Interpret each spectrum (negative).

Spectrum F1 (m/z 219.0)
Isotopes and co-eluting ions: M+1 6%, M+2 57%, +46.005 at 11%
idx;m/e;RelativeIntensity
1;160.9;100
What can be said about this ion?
Ion formula C8H5Cl2O3-; adduct and structure open. This scan alone may not settle the call. It comes off at 14.2 min. Collision energy 35.

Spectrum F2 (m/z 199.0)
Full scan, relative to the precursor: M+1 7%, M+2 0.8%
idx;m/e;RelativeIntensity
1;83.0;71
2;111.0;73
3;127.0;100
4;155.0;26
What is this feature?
Ion formula probably C7H3O7-. It comes off at 14.4 min. Collision energy 35.

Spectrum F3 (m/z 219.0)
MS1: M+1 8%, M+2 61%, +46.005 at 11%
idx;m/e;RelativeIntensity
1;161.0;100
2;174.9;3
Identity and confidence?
Ion C8H5Cl2O3-, likely [M-H]- of C8H6Cl2O3; structure open. It comes off at 14.4 min. Collision energy 35.
Candidates for C8H6Cl2O3 [M-H]-, with the chance of each: 2,4-Dichlorophenoxyacetic acid, O=C(O)COc1ccc(Cl)cc1Cl: 0.10; 3,4-dichlorophenoxyacetic acid, O=C(O)COc1ccc(Cl)c(Cl)c1: 0.08; something else: 0.82

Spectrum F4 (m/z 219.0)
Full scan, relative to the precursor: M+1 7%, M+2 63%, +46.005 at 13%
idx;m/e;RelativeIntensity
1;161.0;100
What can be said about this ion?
Ion formula C8H5Cl2O3-; adduct and structure open. It comes off at 14.4 min. Collision energy 35.

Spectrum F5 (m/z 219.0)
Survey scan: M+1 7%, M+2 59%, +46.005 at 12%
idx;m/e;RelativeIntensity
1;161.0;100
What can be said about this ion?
Ion formula C8H5Cl2O3-; adduct and structure open. This scan alone may not settle the call. It comes off at 14.4 min. Collision energy 35.

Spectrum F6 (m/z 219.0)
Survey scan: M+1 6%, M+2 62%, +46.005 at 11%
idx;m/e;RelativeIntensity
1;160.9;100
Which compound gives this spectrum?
Ion formula C8H5Cl2O3-; adduct and structure open. This scan alone may not settle the call. It comes off at 14.5 min. Collision energy 35.

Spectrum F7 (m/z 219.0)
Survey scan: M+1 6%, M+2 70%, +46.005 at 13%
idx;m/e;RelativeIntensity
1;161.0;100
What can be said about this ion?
Ion formula probably C8H5Cl2O3-. It comes off at 14.5 min. Collision energy 35.

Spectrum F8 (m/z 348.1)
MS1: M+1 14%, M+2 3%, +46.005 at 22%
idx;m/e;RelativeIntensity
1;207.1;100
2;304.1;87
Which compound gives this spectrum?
Tentatively Ampicillin, CC1(C)SC2C(NC(=O)C(N)c3ccccc3)C(=O)N2C1C(=O)O or a related isomer (C16H19N3O4S, [M-H]-). This scan alone may not settle the call. It comes off at 14.5 min. Collision energy 35.
Candidates for C16H19N3O4S [M-H]-, with the chance of each: Ampicillin, CC1(C)SC2C(NC(=O)C(N)c3ccccc3)C(=O)N2C1C(=O)O: 0.68; Penicillin T, CC1(C)SC2C(NC(=O)Cc3ccc(N)cc3)C(=O)N2C1C(=O)O: 0.03; something else: 0.29

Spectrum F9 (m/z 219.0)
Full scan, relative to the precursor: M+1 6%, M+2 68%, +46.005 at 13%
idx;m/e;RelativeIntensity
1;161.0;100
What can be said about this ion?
Ion formula probably C8H5Cl2O3-. It comes off at 14.5 min. Collision energy 35.

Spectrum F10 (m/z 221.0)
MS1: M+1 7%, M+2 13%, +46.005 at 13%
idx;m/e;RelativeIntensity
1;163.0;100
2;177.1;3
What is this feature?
Ion formula probably C8H5Cl2O3-. What was isolated is the M+2 isotope of that ion. It comes off at 14.5 min. Collision energy 35.

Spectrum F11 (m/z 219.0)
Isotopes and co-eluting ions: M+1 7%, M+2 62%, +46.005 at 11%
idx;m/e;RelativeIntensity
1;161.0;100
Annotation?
Ion formula C8H5Cl2O3-; adduct and structure open. This scan alone may not settle the call. It comes off at 14.5 min. Collision energy 35.

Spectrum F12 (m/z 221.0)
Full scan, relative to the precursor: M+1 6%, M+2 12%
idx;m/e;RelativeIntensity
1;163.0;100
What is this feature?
Ion formula probably C8H5Cl2O3-. What was isolated is the M+2 isotope of that ion. It comes off at 14.6 min. Collision energy 35.

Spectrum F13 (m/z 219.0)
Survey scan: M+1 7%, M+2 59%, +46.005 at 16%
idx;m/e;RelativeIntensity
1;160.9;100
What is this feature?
Ion formula C8H5Cl2O3-; adduct and structure open. This scan alone may not settle the call. It comes off at 14.6 min. Collision energy 35.

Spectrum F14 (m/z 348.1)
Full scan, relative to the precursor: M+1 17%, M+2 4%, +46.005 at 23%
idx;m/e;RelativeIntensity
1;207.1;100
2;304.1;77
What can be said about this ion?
Ion formula probably C16H18N3O4S-. This scan alone may not settle the call. It comes off at 14.6 min. Collision energy 35.

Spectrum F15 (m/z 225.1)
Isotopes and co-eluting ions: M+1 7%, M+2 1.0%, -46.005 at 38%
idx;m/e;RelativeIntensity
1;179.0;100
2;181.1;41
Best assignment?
Ion formula probably C7H13O8-. This scan alone may not settle the call. It comes off at 14.6 min. Collision energy 35.

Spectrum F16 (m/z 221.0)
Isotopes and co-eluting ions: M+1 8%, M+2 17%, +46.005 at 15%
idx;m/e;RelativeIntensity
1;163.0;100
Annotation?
Ion formula C8H5Cl2O3-; adduct and structure open. What was isolated is the M+2 isotope of that ion. It comes off at 14.6 min. Collision energy 35.

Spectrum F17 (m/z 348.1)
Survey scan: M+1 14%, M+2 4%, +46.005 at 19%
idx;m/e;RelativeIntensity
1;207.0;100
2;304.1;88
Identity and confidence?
Tentatively Ampicillin, CC1(C)SC2C(NC(=O)C(N)c3ccccc3)C(=O)N2C1C(=O)O or a related isomer (C16H19N3O4S, [M-H]-). This scan alone may not settle the call. It comes off at 14.6 min. Collision energy 35.
Candidates for C16H19N3O4S [M-H]-, with the chance of each: Ampicillin, CC1(C)SC2C(NC(=O)C(N)c3ccccc3)C(=O)N2C1C(=O)O: 0.68; Penicillin T, CC1(C)SC2C(NC(=O)Cc3ccc(N)cc3)C(=O)N2C1C(=O)O: 0.03; something else: 0.29

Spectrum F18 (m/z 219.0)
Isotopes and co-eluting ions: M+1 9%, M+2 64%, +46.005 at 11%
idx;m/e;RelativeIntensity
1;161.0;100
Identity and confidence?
Ion formula C8H5Cl2O3-; adduct and structure open. This scan alone may not settle the call. It comes off at 14.6 min. Collision energy 35.

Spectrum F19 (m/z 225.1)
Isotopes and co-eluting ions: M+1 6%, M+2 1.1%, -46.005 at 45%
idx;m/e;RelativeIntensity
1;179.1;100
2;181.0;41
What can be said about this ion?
Ion formula probably C7H13O8-. This scan alone may not settle the call. It comes off at 14.6 min. Collision energy 35.

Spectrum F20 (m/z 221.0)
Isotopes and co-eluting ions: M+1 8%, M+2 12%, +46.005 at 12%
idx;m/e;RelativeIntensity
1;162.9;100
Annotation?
Ion formula probably C8H5Cl2O3-. What was isolated is the M+2 isotope of that ion. It comes off at 14.6 min. Collision energy 35.

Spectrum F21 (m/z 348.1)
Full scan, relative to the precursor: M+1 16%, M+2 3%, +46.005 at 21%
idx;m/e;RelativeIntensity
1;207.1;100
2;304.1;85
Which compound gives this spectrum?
[M-H]- of C16H19N3O4S; probably Ampicillin, CC1(C)SC2C(NC(=O)C(N)c3ccccc3)C(=O)N2C1C(=O)O or a near isomer. It comes off at 14.6 min. Collision energy 35.
Candidates for C16H19N3O4S [M-H]-, with the chance of each: Ampicillin, CC1(C)SC2C(NC(=O)C(N)c3ccccc3)C(=O)N2C1C(=O)O: 0.73; Penicillin T, CC1(C)SC2C(NC(=O)Cc3ccc(N)cc3)C(=O)N2C1C(=O)O: 0.04; something else: 0.23

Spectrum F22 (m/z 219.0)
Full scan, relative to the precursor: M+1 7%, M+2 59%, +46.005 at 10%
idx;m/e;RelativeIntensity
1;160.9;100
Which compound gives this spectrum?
Ion formula probably C8H5Cl2O3-. It comes off at 14.6 min. Collision energy 35.

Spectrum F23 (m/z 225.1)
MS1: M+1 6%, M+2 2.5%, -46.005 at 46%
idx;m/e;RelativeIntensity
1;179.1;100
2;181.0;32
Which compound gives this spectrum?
Ion formula probably C7H13O8-. This scan alone may not settle the call. It comes off at 14.6 min. Collision energy 35.

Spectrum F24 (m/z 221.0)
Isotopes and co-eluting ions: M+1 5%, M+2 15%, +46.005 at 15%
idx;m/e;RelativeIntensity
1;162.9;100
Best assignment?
Ion formula C8H5Cl2O3-; adduct and structure open. What was isolated is the M+2 isotope of that ion. It comes off at 14.6 min. Collision energy 35.

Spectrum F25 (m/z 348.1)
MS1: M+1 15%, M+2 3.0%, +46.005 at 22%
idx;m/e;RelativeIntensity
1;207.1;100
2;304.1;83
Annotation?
Ion formula probably C16H18N3O4S-. This scan alone may not settle the call. It comes off at 14.7 min. Collision energy 35.

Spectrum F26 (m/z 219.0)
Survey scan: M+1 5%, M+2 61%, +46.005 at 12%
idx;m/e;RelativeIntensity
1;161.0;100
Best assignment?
Tentatively 2,4-Dichlorophenoxyacetic acid, O=C(O)COc1ccc(Cl)cc1Cl (C8H6Cl2O3, [M-H]-). It comes off at 14.7 min. Collision energy 35.
Candidates for C8H6Cl2O3 [M-H]-, with the chance of each: 2,4-Dichlorophenoxyacetic acid, O=C(O)COc1ccc(Cl)cc1Cl: 0.58; something else: 0.42

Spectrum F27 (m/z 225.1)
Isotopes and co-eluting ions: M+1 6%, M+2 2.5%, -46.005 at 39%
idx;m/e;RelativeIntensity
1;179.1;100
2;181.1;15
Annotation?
Ion formula probably C7H13O8-. This scan alone may not settle the call. It comes off at 14.7 min. Collision energy 35.

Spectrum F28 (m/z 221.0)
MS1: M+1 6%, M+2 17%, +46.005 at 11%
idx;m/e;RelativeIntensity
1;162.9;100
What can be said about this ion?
Ion formula probably C8H5Cl2O3-. What was isolated is the M+2 isotope of that ion. It comes off at 14.7 min. Collision energy 35.

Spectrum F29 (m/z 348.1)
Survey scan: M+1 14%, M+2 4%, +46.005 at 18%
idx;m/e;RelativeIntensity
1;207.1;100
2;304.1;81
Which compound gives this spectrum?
Tentatively Ampicillin, CC1(C)SC2C(NC(=O)C(N)c3ccccc3)C(=O)N2C1C(=O)O or a related isomer (C16H19N3O4S, [M-H]-). This scan alone may not settle the call. It comes off at 14.7 min. Collision energy 35.
Candidates for C16H19N3O4S [M-H]-, with the chance of each: Ampicillin, CC1(C)SC2C(NC(=O)C(N)c3ccccc3)C(=O)N2C1C(=O)O: 0.68; Penicillin T, CC1(C)SC2C(NC(=O)Cc3ccc(N)cc3)C(=O)N2C1C(=O)O: 0.03; something else: 0.29

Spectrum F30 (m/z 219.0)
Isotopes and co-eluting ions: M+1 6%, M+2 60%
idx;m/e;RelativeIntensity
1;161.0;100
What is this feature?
Ion formula probably C8H5Cl2O3-. This scan alone may not settle the call. It comes off at 14.7 min. Collision energy 35.

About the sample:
Listed for the study as a whole: Jatropha curcas, blank sample
Mass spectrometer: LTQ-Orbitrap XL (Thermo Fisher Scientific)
Sample: dev stage: stage 1 (female flower-buds); isolate: KDRI2022_SE15_JC0001; tissue: fruit; organism: Jatropha curcas
Title: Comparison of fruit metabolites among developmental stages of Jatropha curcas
